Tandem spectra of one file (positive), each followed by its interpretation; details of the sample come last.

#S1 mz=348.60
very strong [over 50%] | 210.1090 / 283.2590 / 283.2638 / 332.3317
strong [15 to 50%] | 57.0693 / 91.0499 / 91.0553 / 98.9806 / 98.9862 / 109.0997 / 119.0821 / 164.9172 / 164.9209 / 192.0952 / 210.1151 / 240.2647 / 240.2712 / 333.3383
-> Unassigned. tR 1046 s.

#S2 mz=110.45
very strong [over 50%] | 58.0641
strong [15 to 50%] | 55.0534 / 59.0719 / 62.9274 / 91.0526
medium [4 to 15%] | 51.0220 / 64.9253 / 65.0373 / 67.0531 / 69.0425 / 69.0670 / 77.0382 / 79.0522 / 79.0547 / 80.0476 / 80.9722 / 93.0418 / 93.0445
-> Unassigned. tR 1047 s.

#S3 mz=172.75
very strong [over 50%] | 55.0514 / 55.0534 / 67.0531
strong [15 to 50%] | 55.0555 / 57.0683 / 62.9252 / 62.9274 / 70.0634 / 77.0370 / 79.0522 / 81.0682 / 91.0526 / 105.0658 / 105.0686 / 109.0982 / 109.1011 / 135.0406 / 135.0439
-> Not annotated. tR 1047 s.

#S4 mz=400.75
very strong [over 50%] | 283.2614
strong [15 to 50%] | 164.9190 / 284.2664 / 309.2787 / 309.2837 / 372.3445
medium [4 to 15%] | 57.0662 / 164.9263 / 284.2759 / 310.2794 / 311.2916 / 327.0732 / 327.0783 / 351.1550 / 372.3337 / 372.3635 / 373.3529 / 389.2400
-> No confident match or formula. tR 1047 s.

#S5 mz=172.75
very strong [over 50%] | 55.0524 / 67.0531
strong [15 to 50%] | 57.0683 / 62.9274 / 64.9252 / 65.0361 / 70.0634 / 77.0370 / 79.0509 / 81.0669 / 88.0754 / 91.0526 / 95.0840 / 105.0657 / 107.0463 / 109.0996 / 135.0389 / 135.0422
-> Unassigned. tR 1048 s.

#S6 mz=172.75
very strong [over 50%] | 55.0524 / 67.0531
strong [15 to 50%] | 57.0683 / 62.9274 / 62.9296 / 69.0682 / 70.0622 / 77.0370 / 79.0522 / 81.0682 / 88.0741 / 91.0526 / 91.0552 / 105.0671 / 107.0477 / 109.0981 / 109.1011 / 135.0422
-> No confident match or formula. tR 1048 s.

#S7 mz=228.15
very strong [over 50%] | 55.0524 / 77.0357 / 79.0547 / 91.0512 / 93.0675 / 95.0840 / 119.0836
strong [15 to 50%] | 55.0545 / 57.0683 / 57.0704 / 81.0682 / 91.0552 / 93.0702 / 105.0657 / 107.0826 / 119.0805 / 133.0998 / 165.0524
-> Fragments with one fitting formula: 93.0702 C7H9+, 79.0547 C6H7+, 57.0704 C4H9+, 55.0545 C4H7+. tR 1048 s.

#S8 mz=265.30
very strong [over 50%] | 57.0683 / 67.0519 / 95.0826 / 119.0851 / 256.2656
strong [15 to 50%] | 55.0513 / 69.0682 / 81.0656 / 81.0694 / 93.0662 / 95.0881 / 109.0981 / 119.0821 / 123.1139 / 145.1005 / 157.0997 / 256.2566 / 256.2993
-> Unassigned. tR 1048 s.

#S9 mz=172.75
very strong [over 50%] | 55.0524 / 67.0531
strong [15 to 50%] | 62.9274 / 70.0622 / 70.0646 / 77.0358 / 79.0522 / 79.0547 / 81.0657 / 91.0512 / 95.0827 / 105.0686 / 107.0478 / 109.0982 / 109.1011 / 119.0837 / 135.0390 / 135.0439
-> Unknown. tR 1049 s.

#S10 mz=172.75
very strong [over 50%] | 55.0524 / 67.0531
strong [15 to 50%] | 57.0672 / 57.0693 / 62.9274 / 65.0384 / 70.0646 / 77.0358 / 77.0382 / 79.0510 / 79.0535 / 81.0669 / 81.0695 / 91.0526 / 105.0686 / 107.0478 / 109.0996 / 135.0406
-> Unknown. tR 1050 s.

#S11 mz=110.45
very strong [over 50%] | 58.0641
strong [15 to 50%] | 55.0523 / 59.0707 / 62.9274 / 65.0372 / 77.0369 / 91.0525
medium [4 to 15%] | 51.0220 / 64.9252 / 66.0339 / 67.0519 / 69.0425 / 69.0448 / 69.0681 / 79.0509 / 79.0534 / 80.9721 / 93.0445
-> Not annotated. tR 1050 s.

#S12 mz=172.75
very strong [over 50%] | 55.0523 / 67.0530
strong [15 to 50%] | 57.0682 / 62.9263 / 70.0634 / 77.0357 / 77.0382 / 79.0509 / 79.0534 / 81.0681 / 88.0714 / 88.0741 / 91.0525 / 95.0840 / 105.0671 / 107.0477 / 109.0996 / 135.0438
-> Not annotated. tR 1050 s.

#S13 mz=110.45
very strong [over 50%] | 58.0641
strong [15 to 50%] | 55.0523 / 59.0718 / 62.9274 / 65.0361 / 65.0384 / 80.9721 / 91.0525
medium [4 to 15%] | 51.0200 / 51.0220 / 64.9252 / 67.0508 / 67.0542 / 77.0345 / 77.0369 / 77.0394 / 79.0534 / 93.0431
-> Unassigned. tR 1051 s.

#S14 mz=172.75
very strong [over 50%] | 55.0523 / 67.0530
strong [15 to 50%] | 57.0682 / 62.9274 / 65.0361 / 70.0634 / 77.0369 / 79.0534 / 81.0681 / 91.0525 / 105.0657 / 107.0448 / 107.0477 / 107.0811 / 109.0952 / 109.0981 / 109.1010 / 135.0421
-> Not annotated. tR 1051 s.

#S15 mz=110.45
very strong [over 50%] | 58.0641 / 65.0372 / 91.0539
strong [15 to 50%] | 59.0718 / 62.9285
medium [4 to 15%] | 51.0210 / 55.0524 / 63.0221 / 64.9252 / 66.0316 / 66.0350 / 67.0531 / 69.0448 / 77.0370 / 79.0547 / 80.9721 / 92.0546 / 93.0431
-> Unknown. tR 1052 s.

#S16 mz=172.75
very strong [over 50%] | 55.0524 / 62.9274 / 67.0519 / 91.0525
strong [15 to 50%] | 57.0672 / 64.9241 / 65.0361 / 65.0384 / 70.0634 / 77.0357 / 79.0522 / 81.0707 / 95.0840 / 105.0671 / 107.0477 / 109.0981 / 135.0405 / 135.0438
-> No annotation. tR 1052 s.

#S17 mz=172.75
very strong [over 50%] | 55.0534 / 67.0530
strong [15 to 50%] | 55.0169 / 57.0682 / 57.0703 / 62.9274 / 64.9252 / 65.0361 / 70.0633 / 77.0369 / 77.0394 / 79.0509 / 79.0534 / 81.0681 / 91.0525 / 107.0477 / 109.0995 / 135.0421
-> Unassigned. tR 1053 s.

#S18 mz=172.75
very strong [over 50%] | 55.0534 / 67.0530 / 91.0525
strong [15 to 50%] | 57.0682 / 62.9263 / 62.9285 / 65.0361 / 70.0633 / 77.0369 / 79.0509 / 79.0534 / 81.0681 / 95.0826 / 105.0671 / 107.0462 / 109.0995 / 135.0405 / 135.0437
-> Unknown. tR 1054 s.

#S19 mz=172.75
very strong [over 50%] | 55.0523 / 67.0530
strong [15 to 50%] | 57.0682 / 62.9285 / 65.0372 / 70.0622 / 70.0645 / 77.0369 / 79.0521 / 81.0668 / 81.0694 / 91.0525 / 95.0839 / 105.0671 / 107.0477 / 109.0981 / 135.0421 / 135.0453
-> No confident match or formula. tR 1054 s.

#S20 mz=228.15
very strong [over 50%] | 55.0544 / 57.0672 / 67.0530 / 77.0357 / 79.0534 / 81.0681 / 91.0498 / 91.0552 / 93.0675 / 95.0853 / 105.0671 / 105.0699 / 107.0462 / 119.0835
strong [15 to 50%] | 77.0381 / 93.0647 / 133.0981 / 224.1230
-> Fragments with one fitting formula: 105.0699 C8H9+, 95.0853 C7H11+, 55.0544 C4H7+. tR 1054 s.

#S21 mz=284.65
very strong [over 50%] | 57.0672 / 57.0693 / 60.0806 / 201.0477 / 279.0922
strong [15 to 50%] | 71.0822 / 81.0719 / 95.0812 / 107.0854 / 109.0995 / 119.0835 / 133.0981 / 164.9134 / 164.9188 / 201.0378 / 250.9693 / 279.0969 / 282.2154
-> Fragments with one fitting formula: 60.0806 C3H10N+. tR 1055 s.

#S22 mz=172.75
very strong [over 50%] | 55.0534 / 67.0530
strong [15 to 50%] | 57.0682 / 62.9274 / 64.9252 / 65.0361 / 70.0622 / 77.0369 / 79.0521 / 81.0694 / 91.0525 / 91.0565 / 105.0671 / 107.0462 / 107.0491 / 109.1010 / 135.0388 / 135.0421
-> Not annotated. tR 1055 s.

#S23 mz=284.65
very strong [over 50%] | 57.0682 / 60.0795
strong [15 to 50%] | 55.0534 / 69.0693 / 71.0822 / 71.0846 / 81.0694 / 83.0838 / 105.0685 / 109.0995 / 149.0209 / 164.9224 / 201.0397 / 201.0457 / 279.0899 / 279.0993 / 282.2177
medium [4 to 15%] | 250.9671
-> No confident match or formula. tR 1055 s.

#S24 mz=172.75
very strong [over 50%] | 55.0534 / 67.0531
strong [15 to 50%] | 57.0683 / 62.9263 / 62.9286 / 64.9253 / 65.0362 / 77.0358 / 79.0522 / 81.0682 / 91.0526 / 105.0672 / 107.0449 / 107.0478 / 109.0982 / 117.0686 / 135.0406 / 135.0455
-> Not annotated. tR 1056 s.

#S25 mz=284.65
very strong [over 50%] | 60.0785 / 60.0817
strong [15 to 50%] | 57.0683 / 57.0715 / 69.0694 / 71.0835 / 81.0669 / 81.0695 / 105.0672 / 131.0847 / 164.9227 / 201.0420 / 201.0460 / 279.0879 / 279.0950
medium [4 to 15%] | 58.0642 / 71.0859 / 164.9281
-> Fragments with one fitting formula: 81.0695 C6H9+, 71.0859 C5H11+. tR 1056 s.

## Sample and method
Species named by the depositors: Water
Preparation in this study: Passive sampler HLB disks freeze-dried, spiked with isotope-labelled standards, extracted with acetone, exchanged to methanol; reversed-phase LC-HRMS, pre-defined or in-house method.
Material: river water passive sampler extract
Method: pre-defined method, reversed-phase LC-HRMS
Keywords: Network
Accession: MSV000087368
